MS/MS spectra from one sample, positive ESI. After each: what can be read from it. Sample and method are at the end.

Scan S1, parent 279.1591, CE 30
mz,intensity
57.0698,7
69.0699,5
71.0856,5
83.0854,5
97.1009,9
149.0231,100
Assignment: C16H23O4+; most likely C16H22O4 as [M+H]+. No structure assigned. Likely class: Benzene and substituted derivatives. Confidence 0.97. RT 4.9 min.
Chance of each structure for C16H22O4 [M+H]+: Dibutyl phthalate, CCCCOC(=O)c1ccccc1C(=O)OCCCC, p=0.30; Diisobutyl phthalate, CC(C)COC(=O)c1ccccc1C(=O)OCC(C)C, p=0.08; other, p=0.62
Peaks: 57.0698 C4H9+; 69.0699 C5H9+; 71.0856 C5H11+; 83.0854 C6H11+; 97.1009 C7H13+; 149.0231 C8H5O3+

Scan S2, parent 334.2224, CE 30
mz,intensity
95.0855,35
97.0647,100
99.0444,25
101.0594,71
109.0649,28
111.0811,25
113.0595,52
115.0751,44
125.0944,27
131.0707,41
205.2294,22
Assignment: C16H32NO6+; most likely C16H28O6 as [M+NH4]+. No structure assigned. Confidence 0.75. The spectrum may be mixed. RT 4.9 min.
Peaks: 95.0855 C7H11+; 97.0647 C6H9O+; 99.0444 C5H7O2+; 101.0594 C5H9O2+; 109.0649 C7H9O+; 111.0811 C7H11O+; 113.0595 C6H9O2+; 115.0751 C6H11O2+; 131.0707 C6H11O3+

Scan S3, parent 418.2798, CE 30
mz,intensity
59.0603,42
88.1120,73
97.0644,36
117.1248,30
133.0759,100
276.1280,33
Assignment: Ion formula probably C21H40NO7+. A better scan would help confirm this. Much of the strong signal is not assigned to this ion. The spectrum may be mixed. RT 4.9 min.

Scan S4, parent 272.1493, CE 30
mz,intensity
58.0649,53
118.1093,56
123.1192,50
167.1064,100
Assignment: Ion formula probably C13H22NO5+. A better scan would help confirm this. Confidence 0.88. RT 4.9 min.
Peaks: 58.0649 C3H8N+; 167.1064 C10H15O2+

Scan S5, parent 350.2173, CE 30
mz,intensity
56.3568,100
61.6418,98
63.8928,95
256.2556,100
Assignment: Ion formula probably C16H32NO7+. A better scan would help confirm this. Much of the strong signal is not assigned to this ion. RT 4.9 min.

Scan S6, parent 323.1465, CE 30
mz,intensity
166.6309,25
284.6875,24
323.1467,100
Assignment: Ion formula C15H24NaO6+; adduct and structure open. Another ion of the same compound would help confirm this. RT 4.9 min.

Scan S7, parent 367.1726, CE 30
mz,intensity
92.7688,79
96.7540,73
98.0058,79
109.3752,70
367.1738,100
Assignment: Ion formula C17H28NaO7+; adduct and structure open. Another ion of the same compound would help confirm this. Much of the strong signal is not assigned to this ion. The spectrum may be mixed. RT 4.9 min.

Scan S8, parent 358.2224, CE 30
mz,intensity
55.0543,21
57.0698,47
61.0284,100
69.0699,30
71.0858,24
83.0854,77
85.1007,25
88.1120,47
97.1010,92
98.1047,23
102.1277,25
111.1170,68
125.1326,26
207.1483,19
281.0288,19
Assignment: Ion formula probably C18H32NO6+. A better scan would help confirm this. Confidence 0.88. The spectrum may be mixed. RT 4.9 min.
Peaks: 55.0543 C4H7+; 57.0698 C4H9+; 61.0284 C2H5O2+; 69.0699 C5H9+; 71.0858 C5H11+; 83.0854 C6H11+; 85.1007 C6H13+; 88.1120 C5H14N+; 97.1010 C7H13+; 102.1277 C6H16N+; 111.1170 C8H15+; 125.1326 C9H17+

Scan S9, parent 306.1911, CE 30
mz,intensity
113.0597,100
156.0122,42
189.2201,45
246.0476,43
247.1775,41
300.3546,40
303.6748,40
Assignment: Ion formula probably C14H28NO6+. A better scan would help confirm this. Much of the strong signal is not assigned to this ion. RT 4.9 min.

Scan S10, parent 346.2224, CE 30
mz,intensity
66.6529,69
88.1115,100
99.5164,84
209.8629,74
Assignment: Ion formula probably C17H32NO6+. A better scan would help confirm this. Much of the strong signal is not assigned to this ion. RT 4.9 min.

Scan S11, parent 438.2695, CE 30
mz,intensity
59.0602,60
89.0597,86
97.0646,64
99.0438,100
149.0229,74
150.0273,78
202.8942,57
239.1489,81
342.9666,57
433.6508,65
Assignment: Ion formula probably C20H40NO9+. Another ion of the same compound would help confirm this. Confidence 0.61. The spectrum may be mixed. RT 4.9 min.
Peaks: 89.0597 C4H9O2+; 97.0646 C6H9O+; 99.0438 C5H7O2+; 149.0229 C8H5O3+; 239.1489 C10H23O6+

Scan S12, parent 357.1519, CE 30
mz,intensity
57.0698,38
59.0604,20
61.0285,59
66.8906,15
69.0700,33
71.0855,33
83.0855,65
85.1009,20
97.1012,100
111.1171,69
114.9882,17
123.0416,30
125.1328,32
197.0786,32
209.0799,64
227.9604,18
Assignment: Tentative formulas, best first: C15H26NaO8+ (69% of fragment height); C13H21N6O6+ (82% of fragment height). The first would be C15H26O8 as [M+Na]+. Assuming C15H26NaO8+: main product ions: 197.0786 C8H14NaO4+, 125.1328 C9H17+, 123.0416 C5H8NaO2+, 111.1171 C8H15+, 97.1012 C7H13+, 85.1009 C6H13+, 83.0855 C6H11+, 71.0855 C5H11+, 69.0700 C5H9+, 61.0285 C2H5O2+, 57.0698 C4H9+. The spectrum may be mixed. RT 4.9 min.

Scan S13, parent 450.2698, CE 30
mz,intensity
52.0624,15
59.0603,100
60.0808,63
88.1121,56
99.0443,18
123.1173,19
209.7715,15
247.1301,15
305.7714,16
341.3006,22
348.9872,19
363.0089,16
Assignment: Low-mass fragments fit 99.0443 C5H7O2+, 88.1121 C5H14N+, 60.0808 C3H10N+, 59.0603 C2H7N2+. The spectrum may be mixed. RT 4.9 min.

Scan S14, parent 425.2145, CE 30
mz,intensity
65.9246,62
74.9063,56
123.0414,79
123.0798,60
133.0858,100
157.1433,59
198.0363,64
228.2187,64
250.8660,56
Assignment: Ion formula probably C20H34NaO8+. Another ion of the same compound would help confirm this. Confidence 0.70. RT 4.9 min.
Peaks: 123.0414 C5H8NaO2+; 123.0798 C8H11O+; 133.0858 C6H13O3+

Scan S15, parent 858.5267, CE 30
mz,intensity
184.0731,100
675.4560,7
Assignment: Ion formula probably C46H78NNaO10P+. Another ion of the same compound would help confirm this. Confidence 0.85. RT 4.9 min.
Peaks: 675.4560 C34H69NaO9P+

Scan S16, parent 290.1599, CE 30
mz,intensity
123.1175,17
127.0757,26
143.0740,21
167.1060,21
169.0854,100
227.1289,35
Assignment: C13H24NO6+; most likely C13H20O6 as [M+NH4]+. No structure assigned. Confidence 0.82. RT 4.9 min.
Peaks: 123.1175 C9H15+; 127.0757 C7H11O2+; 167.1060 C10H15O2+; 169.0854 C9H13O3+

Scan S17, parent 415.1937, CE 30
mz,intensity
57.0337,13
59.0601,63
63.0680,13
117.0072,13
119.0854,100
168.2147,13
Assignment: Low-mass fragments fit 119.0854 C9H11+, 59.0601 C2H7N2+, 57.0337 C3H5O+. The spectrum may be mixed. RT 4.9 min.

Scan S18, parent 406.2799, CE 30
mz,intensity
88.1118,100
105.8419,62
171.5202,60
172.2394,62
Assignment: Ion formula probably C20H40NO7+. A better scan would help confirm this. Much of the strong signal is not assigned to this ion. The spectrum may be mixed. RT 4.9 min.

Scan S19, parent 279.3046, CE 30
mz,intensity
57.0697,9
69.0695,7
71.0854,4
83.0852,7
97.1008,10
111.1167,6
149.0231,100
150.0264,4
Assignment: Ion formula C20H39+; adduct and structure open. A better scan would help confirm this. Much of the strong signal is not assigned to this ion. The spectrum may be mixed. RT 4.9 min.

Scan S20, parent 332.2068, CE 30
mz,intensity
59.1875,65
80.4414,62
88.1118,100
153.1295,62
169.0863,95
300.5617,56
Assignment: Ion formula probably C16H30NO6+. A better scan would help confirm this. Much of the strong signal is not assigned to this ion. The spectrum may be mixed. RT 4.9 min.

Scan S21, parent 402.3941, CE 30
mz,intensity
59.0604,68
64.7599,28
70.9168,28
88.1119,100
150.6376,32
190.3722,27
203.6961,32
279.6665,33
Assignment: Ion formula probably C24H52NO3+. Much of the strong signal is not assigned to this ion. The spectrum may be mixed. RT 4.9 min.

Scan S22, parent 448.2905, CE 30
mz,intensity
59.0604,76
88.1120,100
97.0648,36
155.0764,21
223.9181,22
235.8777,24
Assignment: Low-mass fragments fit 97.0648 C6H9O+, 88.1120 C5H14N+, 59.0604 C2H7N2+. The spectrum may be mixed. RT 4.9 min.

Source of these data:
Organism: Caenorhabditis elegans
Mass spectrometer: Thermo Orbitrap ID-X Tribrid
Sample metadata: time: day 1 adult; method: positive mode lipidomics, C18; medium: NGM plates with OP50, 51 mM NaCl; material: whole worms (day 1 adults); genotype: osm-8(dr170) mutant; sample source: C.Elegans tissue
Study: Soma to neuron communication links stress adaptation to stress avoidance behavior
